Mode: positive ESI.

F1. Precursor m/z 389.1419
117.034 4 C8H5O+
124.075 4
143.102 3
145.027 7
177.054 37 C10H9O3+
178.058 6
285.092 5 C11H18NaO7+ (C4H8O3 lost)
303.105 59
304.111 8
387.124 4
387.170 4
389.143 100 C15H26NaO10+ (precursor)
Assignment: Ion C15H26NaO10+, likely [M+Na]+ of C15H26O10; structure open. Confidence 0.77. It comes off at 1.7 min.

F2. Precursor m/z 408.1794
116.018 16 C4H6NOS+
117.034 14 C8H5O+
141.091 11 C8H13O2+
144.012 11 C5H6NO2S+
145.029 33 C9H5O2+
156.088 18
157.067 24 C8H13OS+
159.082 28
162.021 81 C5H8NO3S+
174.093 16 C8H16NOS+
177.056 100 C10H9O3+
179.045 12 C8H7N2O3+
199.037 32
233.026 48
259.111 87 C11H19N2O3S+ (C5H11NO4 lost)
260.113 16
261.107 14
262.113 29
279.136 26 C11H23N2O4S+ (C5H7NO3 lost)
333.155 13
406.168 88
408.180 42 C16H30N3O7S+ (precursor)
Assignment: Tentatively CCCC(CCO)SCC(NC(=O)CCC(N)C(=O)O)C(=O)NCC(=O)O or a related isomer (C16H29N3O7S, [M+H]+). Confidence 0.51. It comes off at 1.7 min.
Ranked candidates for C16H29N3O7S [M+H]+: 0.22 CCCC(CCO)SCC(NC(=O)CCC(N)C(=O)O)C(=O)NCC(=O)O; 0.78 something else

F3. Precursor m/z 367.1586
81.033 8 C5H5O+
83.049 17 C5H7O+
85.028 11 C4H5O2+
97.028 13 C5H5O2+
105.032 7 C7H5O+
119.069 36 C5H11O3+
127.037 16 C6H7O3+
145.049 43 C6H9O4+
153.127 7 C10H17O+
177.053 27 C10H9O3+ (C5H18O7 lost)
187.121 7
207.063 12
209.080 13
227.090 11
245.102 100 C11H17O6+ (C4H10O4 lost)
246.093 6
247.116 7 C11H19O6+ (C4H8O4 lost)
257.977 7
263.113 28 C11H19O7+ (C4H8O3 lost)
349.145 7
365.084 7
365.140 20
Assignment: Ion C15H27O10+, likely [M+H]+ of C15H26O10; structure open. Likely class: Saccharolipids. Confidence 0.90. It comes off at 1.8 min.

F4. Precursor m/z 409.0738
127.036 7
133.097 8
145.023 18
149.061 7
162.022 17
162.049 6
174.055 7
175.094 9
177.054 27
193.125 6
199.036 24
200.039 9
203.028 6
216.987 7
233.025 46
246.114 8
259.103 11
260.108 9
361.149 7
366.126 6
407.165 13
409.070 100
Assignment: The ion is C16H18NaO11+. A better scan would help confirm this. It comes off at 1.8 min.

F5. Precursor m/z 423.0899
83.050 10 C5H7O+
105.039 5
139.118 8
142.096 5
145.029 22 C9H5O2+
145.097 5
177.005 6
177.054 21 C10H9O3+
178.066 11
187.007 5 C3H7O9+
199.039 5 C12H7O3+
245.103 6 C11H17O6+ (C6H3NaO5 lost)
247.039 29
271.006 6
274.091 5
295.051 5
296.111 6
337.017 5
357.083 9 C15H17O10+ (C2H3NaO lost)
381.097 5
389.122 6
423.086 100 C17H20NaO11+ (precursor)
Assignment: Ion formula probably C17H20NaO11+. Confidence 0.63. It comes off at 1.8 min.
Ranked candidates for C17H20O11 [M+Na]+: 0.37 COc1cc(C=CC(=O)OC(C(=O)O)C(O)C(OC)C(O)C(=O)O)ccc1O; 0.63 something else

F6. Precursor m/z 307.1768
109.026 15
117.035 8
117.053 7
127.042 35
133.103 7
145.027 23
147.043 17 C9H7O2+ (C6H16N4O lost)
149.059 12 C9H9O2+ (C6H14N4O lost)
173.097 7 C12H13O+ (C3H10N4O2 lost)
177.053 62
184.027 9
186.048 8
205.036 11
227.065 7
231.048 17
237.040 8
240.084 7
246.100 12
262.108 9
291.356 10
305.166 8
307.179 100 C15H23N4O3+ (precursor)
Assignment: Tentatively Feruloyl agmatine, COc1cc(C=CC(=O)NCCCCNC(=N)N)ccc1O or a related isomer (C15H22N4O3, [M+H]+). Confidence 0.58. It comes off at 1.8 min.
Ranked candidates for C15H22N4O3 [M+H]+: 0.43 Feruloyl agmatine, COc1cc(C=CC(=O)NCCCCNC(=N)N)ccc1O; 0.05 COc1cc(C=CC(=O)NC(N)=NCCCCN)ccc1O; 0.52 something else

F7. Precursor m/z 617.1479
325.075 5
379.081 4
387.038 5
399.041 5
429.040 9 C18H14NaO11+ (C9H16O4 lost)
430.059 4
457.111 6
459.062 9
479.097 6
497.101 7 C23H22NaO11+ (C4H8O4 lost)
509.112 5
563.115 8
577.149 5
581.133 9
595.168 13
596.164 7
599.137 41 C27H28NaO14+ (H2O lost)
600.141 8
605.142 6
614.139 17
614.637 11
617.147 100 C27H30NaO15+ (precursor)
Assignment: Ion formula probably C27H30NaO15+. Confidence 0.87. It comes off at 1.9 min.
Ranked candidates for C27H30O15 [M+Na]+: 0.14 Vicenin 2, O=c1cc(-c2ccc(O)cc2)oc2c(C3OC(CO)C(O)C(O)C3O)c(O)c(C3OC(CO)C(O)C(O)C3O)c(O)c12; 0.05 O=c1c(-c2ccc(O)cc2)coc2c(C3OC(CO)C(O)C(O)C3O)c(O)c(C3OC(CO)C(O)C(O)C3O)c(O)c12; 0.81 something else

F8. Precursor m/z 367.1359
127.000 8 C3H4NaO4+
147.009 1
147.046 3
203.080 1
207.061 1 C9H12NaO4+ (C7H12O4 lost)
263.124 27 C13H20NaO4+ (C3H4O4 lost)
264.130 4
305.133 7 C15H22NaO5+ (CH2O3 lost)
365.132 3
365.208 1
367.137 100 C16H24NaO8+ (precursor)
Assignment: The ion is C16H24NaO8+. A better scan would help confirm this. Confidence 0.91. It comes off at 1.9 min.

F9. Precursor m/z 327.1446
81.071 9 C6H9+
95.048 10 C6H7O+
97.065 8 C6H9O+
113.024 11 C5H5O3+
119.086 10 C9H11+
121.100 10 C9H13+
123.044 10 C7H7O2+
123.114 22
145.101 8 C11H13+ (C5H10O7 lost)
149.061 60 C9H9O2+ (C7H14O5 lost)
159.118 18 C12H15+ (C4H8O7 lost)
164.081 8
167.070 80 C9H11O3+ (C7H12O4 lost)
177.058 8
205.121 100 C13H17O2+ (C3H6O5 lost)
206.127 11
223.130 80
224.138 26
239.066 8
294.047 8
297.117 12
309.134 17 C16H21O6+ (H2O lost)
Assignment: Ion formula probably C16H23O7+. Confidence 0.74. It comes off at 1.9 min.

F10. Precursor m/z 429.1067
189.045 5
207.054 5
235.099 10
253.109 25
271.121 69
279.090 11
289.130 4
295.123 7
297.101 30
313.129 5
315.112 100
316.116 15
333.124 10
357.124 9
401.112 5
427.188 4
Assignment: Candidate ion formulas, none certain: C16H21N4O8S+ (91% of fragment height). It comes off at 1.9 min.

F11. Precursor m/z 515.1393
85.029 17 C4H5O2+
107.089 5
145.050 13 C6H9O4+
159.043 10 C10H7O2+
177.056 9 C10H9O3+
189.055 5 C11H9O3+
191.032 5 C10H7O4+
201.051 5
215.030 6
217.049 100 C12H9O4+
218.051 10
219.064 13 C12H11O4+
245.042 16 C13H9O5+
247.059 23 C13H11O5+
275.054 7 C14H11O6+
293.065 44 C14H13O7+
305.066 22 C15H13O7+
335.078 9 C16H15O8+ (C6H12O6 lost)
353.087 80 C16H17O9+ (C6H10O5 lost)
354.090 13
513.155 20
513.194 10
Assignment: Ion C22H27O14+, likely [M+H]+ of C22H26O14; structure open. Confidence 0.72. It comes off at 1.9 min.

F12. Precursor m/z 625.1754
325.073 14
355.081 16 C19H15O7+
367.080 18 C20H15O7+
385.087 9
409.095 17 C15H21O13+
421.091 7
433.091 8
439.106 9 C16H23O14+ (C12H10O2 lost)
451.107 10 C17H23O14+ (C11H10O2 lost)
457.112 7 C23H21O10+ (C5H12O6 lost)
469.116 13 C17H25O15+ (C11H8O lost)
487.123 17 C24H23O11+ (C4H10O5 lost)
488.127 7
505.135 14 C24H25O12+ (C4H8O4 lost)
559.149 6 C27H27O13+ (CH6O3 lost)
571.141 8 C28H27O13+ (3 H2O lost)
589.153 8 C28H29O14+ (2 H2O lost)
607.167 56 C28H31O15+ (H2O lost)
608.172 18
622.024 28
623.031 7
625.174 100 C28H33O16+ (precursor)
Assignment: The ion is C28H33O16+. A better scan would help confirm this. Confidence 0.97. It comes off at 2.0 min.

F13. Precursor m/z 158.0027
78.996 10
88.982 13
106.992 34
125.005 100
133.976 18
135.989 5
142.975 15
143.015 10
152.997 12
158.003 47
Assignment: Likely inorganic or metal-containing ion. A better scan would help confirm this. Confidence 0.77. It comes off at 2.0 min.

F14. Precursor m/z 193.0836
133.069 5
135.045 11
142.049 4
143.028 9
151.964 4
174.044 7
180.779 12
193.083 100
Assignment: The ion is C9H14NaO3+. This ion alone may not settle the call. It comes off at 2.0 min.

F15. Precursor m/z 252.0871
120.081 40 C8H10N+ phenylalanine immonium
146.062 12
166.062 5
188.069 10 C11H10NO2+ (CH2O2 + H2O lost)
206.080 100 C11H12NO3+ (CH2O2 lost)
207.083 8
234.076 9 C12H12NO4+ (H2O lost)
234.955 8
Assignment: Likely n-carboxyacetyl-d-phenylalanine, O=C(O)CC(=O)NC(Cc1ccccc1)C(=O)O (C12H13NO5, [M+H]+). Confidence 0.71. It comes off at 2.0 min.
Ranked candidates for C12H13NO5 [M+H]+: 0.71 n-carboxyacetyl-d-phenylalanine, O=C(O)CC(=O)NC(Cc1ccccc1)C(=O)O; 0.29 something else

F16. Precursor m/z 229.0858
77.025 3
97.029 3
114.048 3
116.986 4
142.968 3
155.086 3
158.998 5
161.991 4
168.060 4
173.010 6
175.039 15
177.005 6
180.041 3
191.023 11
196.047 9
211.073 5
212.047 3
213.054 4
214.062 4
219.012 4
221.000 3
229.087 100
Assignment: Ion formula probably C14H13O3+. It comes off at 2.0 min.

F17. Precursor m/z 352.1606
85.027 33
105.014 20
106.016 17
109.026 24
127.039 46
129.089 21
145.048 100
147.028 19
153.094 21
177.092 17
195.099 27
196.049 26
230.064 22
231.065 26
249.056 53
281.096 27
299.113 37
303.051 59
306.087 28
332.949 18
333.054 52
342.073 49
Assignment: The ion is C14H26NO9+. A better scan would help confirm this. Some main peaks are unassigned, so the spectrum may be mixed. It comes off at 2.1 min.

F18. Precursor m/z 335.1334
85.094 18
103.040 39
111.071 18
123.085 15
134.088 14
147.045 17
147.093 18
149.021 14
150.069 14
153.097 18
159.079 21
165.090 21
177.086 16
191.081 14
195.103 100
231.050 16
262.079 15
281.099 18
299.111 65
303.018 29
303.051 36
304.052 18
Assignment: Ion formula probably C14H23O9+. This ion alone may not settle the call. Some main peaks are unassigned, so the spectrum may be mixed. It comes off at 2.1 min.

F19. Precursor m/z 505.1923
147.046 7
175.038 26 C10H7O3+
207.064 100 C11H11O4+
208.066 13
369.116 11 C17H21O9+ (C5H12O4 lost)
503.209 51
Assignment: Tentatively COc1cc(C=CC(=O)OCC2OC(OCC(O)C(C)(O)CO)C(O)C(O)C2O)cc(OC)c1O or a related isomer (C22H32O13, [M+H]+). Confidence 0.50. It comes off at 2.1 min.
Ranked candidates for C22H32O13 [M+H]+: 0.25 COc1cc(C=CC(=O)OCC2OC(OCC(O)C(C)(O)CO)C(O)C(O)C2O)cc(OC)c1O; 0.10 COc1cc(C=CC(=O)OCC2OC(OCC(C)(O)C(O)CO)C(O)C(O)C2O)cc(OC)c1O; 0.65 something else

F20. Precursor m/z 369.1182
85.028 18 C4H5O2+
91.053 49 C7H7+
92.060 8
97.027 12
99.007 5 C4H3O3+
113.021 9
119.048 10 C8H7O+
131.036 11
138.059 6
141.020 16
141.055 6 C7H9O3+
187.065 8
193.087 65 C11H13O3+ (C6H8O6 lost)
197.049 6
207.066 13 C11H11O4+ (C6H10O5 lost)
215.051 13
221.074 5
235.098 6 C13H15O4+ (C4H6O5 lost)
277.106 7 C15H17O5+ (C2H4O4 lost)
351.108 16 C17H19O8+ (H2O lost)
367.153 6
369.119 100 C17H21O9+ (precursor)
Assignment: Ion formula probably C17H21O9+. Confidence 0.84. It comes off at 2.1 min.

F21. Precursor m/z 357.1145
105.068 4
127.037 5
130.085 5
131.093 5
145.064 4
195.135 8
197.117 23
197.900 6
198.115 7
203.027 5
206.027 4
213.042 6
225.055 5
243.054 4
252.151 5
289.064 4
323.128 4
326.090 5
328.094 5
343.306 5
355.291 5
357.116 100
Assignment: The ion is C14H22NaO9+. A better scan would help confirm this. It comes off at 2.1 min.

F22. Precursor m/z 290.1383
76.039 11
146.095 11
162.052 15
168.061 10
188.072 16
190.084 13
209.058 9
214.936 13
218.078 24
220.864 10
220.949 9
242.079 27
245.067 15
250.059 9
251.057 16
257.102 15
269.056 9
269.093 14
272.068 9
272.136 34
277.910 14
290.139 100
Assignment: The ion is C16H20NO4+. A better scan would help confirm this. It comes off at 2.1 min.

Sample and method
Organism or sample type: Citrus sinensis
MS platform: maXis 4G
Preparation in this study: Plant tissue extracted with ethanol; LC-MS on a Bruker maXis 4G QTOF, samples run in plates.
Material: Leaf
Hlb disease rating: 3.5
Health: Sick
Strain: Parson Brown
Genotype: rootstock: Sour Orange
Study: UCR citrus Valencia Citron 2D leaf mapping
